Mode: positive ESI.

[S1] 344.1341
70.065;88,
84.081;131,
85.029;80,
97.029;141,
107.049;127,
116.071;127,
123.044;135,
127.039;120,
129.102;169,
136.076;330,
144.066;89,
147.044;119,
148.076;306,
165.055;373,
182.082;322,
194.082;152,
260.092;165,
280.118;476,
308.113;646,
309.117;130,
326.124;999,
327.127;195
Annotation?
[M+H]+ of C15H21NO8; probably N-Fructosyl tyrosine, O=C(O)C(Cc1ccc(O)cc1)NCC1(O)OC(CO)C(O)C1O or a near isomer. Class: Carboxylic acids and derivatives. RT = 21 s.
Annotated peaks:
326.124: C15H20NO7+ (loss of H2O)
308.113: C15H18NO6+ (loss of 2 H2O)
280.118: C14H18NO5+ (loss of CH2O2 + H2O)
260.092: C14H14NO4+ (loss of CH8O4)
194.082: C10H12NO3+
182.082: C9H12NO3+
165.055: C9H9O3+
148.076: C9H10NO+
147.044: C9H7O2+
144.066: C6H10NO3+
136.076: C8H10NO+
127.039: C6H7O3+
123.044: C7H7O2+
116.071: C5H10NO2+
107.049: C7H7O+
97.029: C5H5O2+
85.029: C4H5O2+
84.081: C5H10N+
70.065: C4H8N+
Candidates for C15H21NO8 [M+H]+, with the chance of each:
N-(1-deoxy-fructopyranos-1-yl)-tyrosine betaine, O=C(O)C(Cc1ccc(O)cc1)NCC1(O)OCC(O)C(O)C1O (0.18)
N-Fructosyl tyrosine, O=C(O)C(Cc1ccc(O)cc1)NCC1(O)OC(CO)C(O)C1O (0.17)
O=C(O)C(Cc1ccc(O)cc1)NCC(=O)C(O)C(O)C(O)CO (0.03)
other (0.62)

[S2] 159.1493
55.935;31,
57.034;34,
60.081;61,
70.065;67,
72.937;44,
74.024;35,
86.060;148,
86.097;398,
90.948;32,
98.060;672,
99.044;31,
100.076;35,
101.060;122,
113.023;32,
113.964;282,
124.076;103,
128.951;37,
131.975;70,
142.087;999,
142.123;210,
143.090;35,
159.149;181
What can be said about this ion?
C8H19N2O+; most likely C8H18N2O as [M+H]+. No structure assigned. Some main peaks are unassigned, so the spectrum may be mixed. RT = 21 s

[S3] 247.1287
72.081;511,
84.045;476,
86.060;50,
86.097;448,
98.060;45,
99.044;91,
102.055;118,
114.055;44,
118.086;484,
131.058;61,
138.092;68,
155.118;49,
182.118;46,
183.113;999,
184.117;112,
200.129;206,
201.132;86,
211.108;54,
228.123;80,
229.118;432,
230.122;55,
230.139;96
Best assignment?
Tentatively H-glu-val-oh, CC(C)C(NC(=O)C(N)CCC(=O)O)C(=O)O or a related isomer (C10H18N2O5, [M+H]+). Class: Carboxylic acids and derivatives. RT = 22 s.
Annotated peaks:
229.118: C10H17N2O4+ (loss of H2O)
211.108: C10H15N2O3+ (loss of 2 H2O)
183.113: C9H15N2O2+ (loss of CH2O2 + H2O)
155.118: C8H15N2O+ (loss of C2H4O4)
138.092: C8H12NO+
118.086: C5H12NO2+
114.055: C5H8NO2+
102.055: C4H8NO2+
99.044: C5H7O2+
98.060: C5H8NO+
86.097: C5H12N+
86.060: C4H8NO+
84.045: C4H6NO+
72.081: C4H10N+
Candidates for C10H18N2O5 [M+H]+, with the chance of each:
H-glu-val-oh, CC(C)C(NC(=O)C(N)CCC(=O)O)C(=O)O (0.62)
gamma-glutamylvaline, CC(C)C(NC(=O)CCC(N)C(=O)O)C(=O)O (0.04)
other (0.34)

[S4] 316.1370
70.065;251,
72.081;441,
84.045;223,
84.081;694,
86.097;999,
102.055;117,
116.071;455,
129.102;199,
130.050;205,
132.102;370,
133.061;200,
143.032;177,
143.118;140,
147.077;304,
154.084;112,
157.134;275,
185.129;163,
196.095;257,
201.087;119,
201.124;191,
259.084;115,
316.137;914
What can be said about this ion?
C12H23NNaO7+; most likely C12H23NO7 as [M+Na]+. No structure assigned. Another ion of the same compound would help confirm this. RT = 24 s.
Annotated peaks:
316.137: C12H23NNaO7+ (precursor)
196.095: C8H15NNaO3+
154.084: C6H13NNaO2+
143.032: C4H8NaO4+
132.102: C6H14NO2+
130.050: C5H8NO3+
116.071: C5H10NO2+
102.055: C4H8NO2+
86.097: C5H12N+
84.081: C5H10N+
84.045: C4H6NO+
72.081: C4H10N+
70.065: C4H8N+

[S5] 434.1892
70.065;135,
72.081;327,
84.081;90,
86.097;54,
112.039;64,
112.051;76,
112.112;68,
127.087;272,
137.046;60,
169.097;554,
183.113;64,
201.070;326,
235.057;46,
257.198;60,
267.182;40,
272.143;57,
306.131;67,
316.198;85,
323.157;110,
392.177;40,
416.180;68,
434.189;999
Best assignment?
C17H32N5O4S2+; most likely C17H31N5O4S2 as [M+H]+. No structure assigned. Class: Carboxylic acids and derivatives. RT = 25 s.
Annotated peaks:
434.189: C17H32N5O4S2+ (precursor)
416.180: C17H30N5O3S2+ (loss of H2O)
323.157: C12H27N4O2S2+
316.198: C13H26N5O4+
306.131: C12H24N3O2S2+
272.143: C12H22N3O2S+
267.182: C13H23N4O2+
257.198: C12H25N4O2+
183.113: C9H15N2O2+
169.097: C8H13N2O2+
127.087: C6H11N2O+
112.112: C7H14N+
112.051: C4H6N3O+
112.039: C5H6NO2+
86.097: C5H12N+
84.081: C5H10N+
72.081: C4H10N+
70.065: C4H8N+

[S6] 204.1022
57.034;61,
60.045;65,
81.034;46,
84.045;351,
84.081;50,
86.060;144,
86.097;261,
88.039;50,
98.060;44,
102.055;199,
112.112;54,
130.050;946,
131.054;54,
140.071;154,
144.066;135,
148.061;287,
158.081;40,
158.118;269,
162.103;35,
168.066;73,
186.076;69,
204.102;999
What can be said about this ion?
Ion formula probably C12H14NO2+. This scan alone may not settle the call. RT = 26 s

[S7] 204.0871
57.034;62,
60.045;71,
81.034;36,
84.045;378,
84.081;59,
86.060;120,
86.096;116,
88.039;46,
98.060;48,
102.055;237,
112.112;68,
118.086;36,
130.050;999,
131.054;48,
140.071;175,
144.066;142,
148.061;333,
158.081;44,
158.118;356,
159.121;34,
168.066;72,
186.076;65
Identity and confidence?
Tentatively 2-(propanoylamino)pentanedioic acid, CCC(=O)NC(CCC(=O)O)C(=O)O or a related isomer (C8H13NO5, [M+H]+). Class: Carboxylic acids and derivatives. RT = 27 s.
Annotated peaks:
186.076: C8H12NO4+ (loss of H2O)
168.066: C8H10NO3+ (loss of 2 H2O)
158.081: C7H12NO3+ (loss of CH2O2)
148.061: C5H10NO4+ (loss of C3H4O)
144.066: C6H10NO3+ (loss of C2H4O2)
140.071: C7H10NO2+ (loss of CH2O2 + H2O)
130.050: C5H8NO3+ (loss of C3H6O2)
102.055: C4H8NO2+
98.060: C5H8NO+
88.039: C3H6NO2+
86.096: C5H12N+
86.060: C4H8NO+
84.081: C5H10N+
84.045: C4H6NO+
60.045: C2H6NO+
57.034: C3H5O+
Candidates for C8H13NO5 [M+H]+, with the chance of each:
2-(propanoylamino)pentanedioic acid, CCC(=O)NC(CCC(=O)O)C(=O)O (0.42)
other (0.58)

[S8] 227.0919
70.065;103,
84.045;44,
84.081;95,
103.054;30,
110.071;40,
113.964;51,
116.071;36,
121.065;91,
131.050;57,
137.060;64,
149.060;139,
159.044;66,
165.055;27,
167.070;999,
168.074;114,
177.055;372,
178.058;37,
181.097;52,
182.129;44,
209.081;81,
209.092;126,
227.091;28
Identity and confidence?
Mass differences fit C2H4O2 to 167.070. Low-mass fragments fit 137.060 C8H9O2+, 121.065 C8H9O+, 84.081 C5H10N+, 70.065 C4H8N+. No formula scored well. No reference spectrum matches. RT = 27 s

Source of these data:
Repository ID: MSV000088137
